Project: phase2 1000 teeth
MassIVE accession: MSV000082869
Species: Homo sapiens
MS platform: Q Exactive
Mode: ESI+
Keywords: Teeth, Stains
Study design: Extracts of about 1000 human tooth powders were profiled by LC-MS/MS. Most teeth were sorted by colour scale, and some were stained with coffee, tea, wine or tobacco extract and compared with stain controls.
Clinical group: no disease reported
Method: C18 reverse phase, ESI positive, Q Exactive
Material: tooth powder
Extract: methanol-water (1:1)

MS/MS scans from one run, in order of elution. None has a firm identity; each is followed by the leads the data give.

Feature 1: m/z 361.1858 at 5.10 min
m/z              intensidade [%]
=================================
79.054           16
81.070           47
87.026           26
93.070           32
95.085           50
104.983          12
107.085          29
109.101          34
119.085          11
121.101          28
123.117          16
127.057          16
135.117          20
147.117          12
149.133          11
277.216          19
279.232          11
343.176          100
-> Precursor loses H2O to 343.176. Candidate ion formulas, none certain: C17H29O8+ (79% of fragment height); C18H25N4O4+ (79% of fragment height); C18H33O3S2+ (100% of fragment height). Under C17H29O8+: assigned ions: 343.176 C17H27O7+, 149.133 C11H17+, 147.117 C11H15+, 135.117 C10H15+, 123.117 C9H15+, 121.101 C9H13+, 119.085 C9H11+, 109.101 C8H13+, 107.085 C8H11+, 104.983 C2HO5+, 95.085 C7H11+, 93.070 C7H9+, 81.070 C6H9+, 79.054 C6H7+. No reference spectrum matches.

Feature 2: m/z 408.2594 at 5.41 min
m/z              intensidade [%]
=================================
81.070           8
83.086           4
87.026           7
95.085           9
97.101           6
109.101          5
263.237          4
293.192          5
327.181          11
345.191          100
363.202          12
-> Precursor loses C2H7N to 363.202. Low-mass fragments fit 97.101 C7H13+, 95.085 C7H11+, 81.070 C6H9+. Candidate ion formulas, none certain: C20H42NO3S2+ (96% of fragment height); C19H38NO8+ (80% of fragment height). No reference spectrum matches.

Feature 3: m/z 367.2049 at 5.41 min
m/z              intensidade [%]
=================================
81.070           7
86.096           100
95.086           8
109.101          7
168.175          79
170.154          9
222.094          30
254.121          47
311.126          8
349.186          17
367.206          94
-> Low-mass fragments fit 170.154 C10H20NO+, 168.175 C11H22N+, 109.101 C8H13+, 95.086 C7H11+, 86.096 C5H12N+, 81.070 C6H9+. Often a marker: 86.096 (leucine or isoleucine immonium); isomers are possible. Candidate ion formulas, none certain: C19H31N2O3S+ (87% of fragment height). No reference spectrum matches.

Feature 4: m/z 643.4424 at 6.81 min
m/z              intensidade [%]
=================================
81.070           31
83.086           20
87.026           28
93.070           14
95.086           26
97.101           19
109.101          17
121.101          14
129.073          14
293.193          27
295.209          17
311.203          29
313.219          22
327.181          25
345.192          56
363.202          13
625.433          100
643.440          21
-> Precursor loses H2O to 625.433. Candidate ion formulas, none certain: C36H67O5S2+ (100% of fragment height). Top candidate: [M+H]+ of C36H66O5S2. Under C36H67O5S2+: main product ions: 625.433 C36H65O4S2+, 363.202 C18H35O3S2+, 345.192 C18H33O2S2+, 327.181 C18H31OS2+, 313.219 C18H33O2S+, 311.203 C18H31O2S+, 295.209 C18H31OS+, 293.193 C18H29OS+, 129.073 C7H13S+, 121.101 C9H13+, 109.101 C8H13+, 97.101 C7H13+, 95.086 C7H11+, 93.070 C7H9+, 87.026 C4H7S+, 83.086 C6H11+, 81.070 C6H9+. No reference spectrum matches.

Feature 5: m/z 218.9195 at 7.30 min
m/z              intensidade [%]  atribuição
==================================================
82.945           100              CHCl2+ (C2F3NaO2 lost)
90.977           29
113.060          12
-> Ion formula probably C3HCl2F3NaO2+. Estimated probability 0.58.
Structure candidates for C3HCl2F3O2 [M+Na]+, most likely first: dichloromethyl 2,2,2-trifluoroacetate, O=C(OC(Cl)Cl)C(F)(F)F: 0.36 | something else: 0.64
